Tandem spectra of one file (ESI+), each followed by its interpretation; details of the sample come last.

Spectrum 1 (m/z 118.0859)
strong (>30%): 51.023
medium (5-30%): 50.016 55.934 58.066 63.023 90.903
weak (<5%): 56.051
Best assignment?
Ion formula probably C5H12NO2+. Retention time: 82 s.
Peaks: 58.066 C3H8N+ (loss of C2H4O2); 51.023 C4H3+ (loss of CH9NO2)

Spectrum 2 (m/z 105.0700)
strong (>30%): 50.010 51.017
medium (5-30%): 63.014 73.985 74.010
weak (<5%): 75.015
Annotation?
Ion formula C8H9+; adduct and structure open. Much of the strong signal is not assigned to this ion. Retention time: 86 s.

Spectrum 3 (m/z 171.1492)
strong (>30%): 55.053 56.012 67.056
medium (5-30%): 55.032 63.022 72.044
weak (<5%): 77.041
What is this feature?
Ion formula probably C9H19N2O+. Retention time: 90 s.
Peaks: 72.044 C3H6NO+ (loss of C6H13N); 63.022 C5H3+; 56.012 C2H2NO+; 55.053 C4H7+
Chance of each structure for C9H18N2O [M+H]+: 17% 5,5-dimethyl-4-propan-2-yl-1,3-diazinan-2-one, CC(C)C1NC(=O)NCC1(C)C; 5% 3-Cyclohexyl-1,1-dimethylurea, CN(C)C(=O)NC1CCCCC1; 78% not listed

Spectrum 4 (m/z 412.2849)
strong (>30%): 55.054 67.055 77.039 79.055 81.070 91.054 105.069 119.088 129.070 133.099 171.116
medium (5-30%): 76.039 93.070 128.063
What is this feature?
By mass alone: 129.070 C10H9+, 93.070 C7H9+, 79.055 C6H7+, 77.039 C6H5+, 76.039 C2H6NO2+, 67.055 C5H7+, 55.054 C4H7+. Tentative formulas, best first: C23H42NO3S+, score 0.47. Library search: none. Retention time: 99 s.

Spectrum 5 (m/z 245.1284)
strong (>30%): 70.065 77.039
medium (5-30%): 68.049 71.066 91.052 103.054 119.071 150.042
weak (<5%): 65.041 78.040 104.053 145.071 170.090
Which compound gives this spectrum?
Likely cyclo(L-Phe-D-Pro), O=C1NC(Cc2ccccc2)C(=O)N2CCCC12 or a close isomer (C14H16N2O2, [M+H]+). Retention time: 77 s.
Peaks: 103.054 C8H7+; 77.039 C6H5+; 70.065 C4H8N+; 68.049 C4H6N+
Chance of each structure for C14H16N2O2 [M+H]+: 70% cyclo(L-Phe-D-Pro), O=C1NC(Cc2ccccc2)C(=O)N2CCCC12; 30% not listed

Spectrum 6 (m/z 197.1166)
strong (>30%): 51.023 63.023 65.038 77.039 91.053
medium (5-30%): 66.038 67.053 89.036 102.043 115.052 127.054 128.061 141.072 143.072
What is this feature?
Likely formula C11H16O3 ([M+H]+, ion C11H17O3+). Retention time: 82 s.
Peaks: 127.054 C10H7+ (loss of CH10O3); 91.053 C7H7+; 77.039 C6H5+; 67.053 C5H7+; 65.038 C5H5+; 63.023 C5H3+; 51.023 C4H3+

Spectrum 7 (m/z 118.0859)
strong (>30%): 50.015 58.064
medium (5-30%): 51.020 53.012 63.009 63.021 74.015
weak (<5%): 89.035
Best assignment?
Ion formula probably C5H12NO2+. Retention time: 81 s.
Peaks: 58.064 C3H8N+ (loss of C2H4O2)

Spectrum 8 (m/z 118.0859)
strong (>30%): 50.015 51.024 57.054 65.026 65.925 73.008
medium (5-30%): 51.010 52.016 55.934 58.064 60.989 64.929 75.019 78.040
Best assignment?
Ion formula C5H12NO2+; adduct and structure open. Retention time: 80 s.

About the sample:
Species: Antarctic bacteria
Mass spectrometer: Agilent QTOF
Preparation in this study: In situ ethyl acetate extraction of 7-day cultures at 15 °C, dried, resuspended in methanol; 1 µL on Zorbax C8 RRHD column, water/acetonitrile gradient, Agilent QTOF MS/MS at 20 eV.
Sample: medium: CGA; treatment: sodium nitroprusside (SNP)
Project: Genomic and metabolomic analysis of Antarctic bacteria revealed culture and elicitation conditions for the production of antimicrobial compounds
Keywords: Metabolome, Antarctic, Bacteria
